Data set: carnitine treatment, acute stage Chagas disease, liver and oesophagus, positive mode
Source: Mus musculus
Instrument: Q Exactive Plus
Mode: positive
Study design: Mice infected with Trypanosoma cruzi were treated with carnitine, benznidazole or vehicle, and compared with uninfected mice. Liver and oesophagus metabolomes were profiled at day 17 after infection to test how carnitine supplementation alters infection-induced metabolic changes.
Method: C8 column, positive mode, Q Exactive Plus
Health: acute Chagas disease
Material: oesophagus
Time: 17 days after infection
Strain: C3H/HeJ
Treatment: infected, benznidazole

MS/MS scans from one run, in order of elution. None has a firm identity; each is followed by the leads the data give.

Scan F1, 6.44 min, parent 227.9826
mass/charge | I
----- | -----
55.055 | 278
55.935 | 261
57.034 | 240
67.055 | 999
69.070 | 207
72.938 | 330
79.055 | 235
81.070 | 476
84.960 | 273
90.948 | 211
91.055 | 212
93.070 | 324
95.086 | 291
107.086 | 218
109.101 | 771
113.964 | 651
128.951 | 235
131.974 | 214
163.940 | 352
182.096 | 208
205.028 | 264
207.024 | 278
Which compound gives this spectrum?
Probably not a sample metabolite as such: iron adduct ion, FeC6H8N2O4+. This scan alone may not settle the call.

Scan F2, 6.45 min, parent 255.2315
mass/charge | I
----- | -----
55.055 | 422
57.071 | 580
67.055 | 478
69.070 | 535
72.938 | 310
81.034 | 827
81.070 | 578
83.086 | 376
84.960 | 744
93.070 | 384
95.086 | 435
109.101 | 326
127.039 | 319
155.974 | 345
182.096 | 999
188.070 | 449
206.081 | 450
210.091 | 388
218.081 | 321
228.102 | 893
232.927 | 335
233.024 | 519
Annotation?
Likely formula C16H30O2 ([M+H]+, ion C16H31O2+). Some main peaks are unassigned, so the spectrum may be mixed.

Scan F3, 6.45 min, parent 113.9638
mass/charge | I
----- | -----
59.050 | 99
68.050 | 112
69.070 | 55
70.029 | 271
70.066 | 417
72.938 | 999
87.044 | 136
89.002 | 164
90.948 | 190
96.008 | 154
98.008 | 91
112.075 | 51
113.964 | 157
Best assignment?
Probably not a sample metabolite as such: iron adduct ion, FeC2H4NO+. This scan alone may not settle the call.

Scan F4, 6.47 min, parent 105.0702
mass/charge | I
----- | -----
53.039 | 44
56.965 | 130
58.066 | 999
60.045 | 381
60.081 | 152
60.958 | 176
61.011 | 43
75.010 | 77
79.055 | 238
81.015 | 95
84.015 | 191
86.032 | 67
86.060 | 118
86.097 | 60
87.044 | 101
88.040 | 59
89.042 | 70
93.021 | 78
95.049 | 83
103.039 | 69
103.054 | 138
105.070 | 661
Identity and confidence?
Tentative composition C8H9+. This spectrum alone may not be enough to confirm it. Some main peaks are unassigned, so the spectrum may be mixed.

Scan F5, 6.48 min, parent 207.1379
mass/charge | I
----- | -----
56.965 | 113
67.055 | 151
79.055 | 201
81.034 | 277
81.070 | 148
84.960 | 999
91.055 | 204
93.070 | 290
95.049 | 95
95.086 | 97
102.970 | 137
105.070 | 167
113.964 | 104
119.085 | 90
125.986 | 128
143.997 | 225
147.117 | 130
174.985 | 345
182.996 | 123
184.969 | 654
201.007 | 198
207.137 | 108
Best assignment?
Tentative composition C13H19O2+. Some main peaks are unassigned, so the spectrum may be mixed.

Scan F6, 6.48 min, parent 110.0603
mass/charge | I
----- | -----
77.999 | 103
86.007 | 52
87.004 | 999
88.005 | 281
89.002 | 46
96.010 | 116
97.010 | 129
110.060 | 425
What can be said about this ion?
Composition C6H8NO+; not identified further. This scan alone may not settle the call. Some main peaks are unassigned, so the spectrum may be mixed.

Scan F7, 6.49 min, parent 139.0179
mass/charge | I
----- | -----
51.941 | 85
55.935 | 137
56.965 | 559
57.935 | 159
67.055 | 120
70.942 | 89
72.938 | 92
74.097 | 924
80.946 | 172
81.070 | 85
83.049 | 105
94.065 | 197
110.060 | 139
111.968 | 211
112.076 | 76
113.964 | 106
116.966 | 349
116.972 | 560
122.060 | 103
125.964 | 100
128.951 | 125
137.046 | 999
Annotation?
Likely inorganic or metal-containing ion.

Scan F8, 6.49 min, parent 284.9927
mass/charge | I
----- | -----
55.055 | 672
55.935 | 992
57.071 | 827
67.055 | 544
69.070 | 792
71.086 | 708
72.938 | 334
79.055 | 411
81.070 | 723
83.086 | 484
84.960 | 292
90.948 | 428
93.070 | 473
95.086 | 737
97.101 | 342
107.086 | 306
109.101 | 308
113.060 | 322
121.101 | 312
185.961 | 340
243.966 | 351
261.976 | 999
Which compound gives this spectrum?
Probably not a sample metabolite as such: iron adduct ion, FeC9H11NO6+.
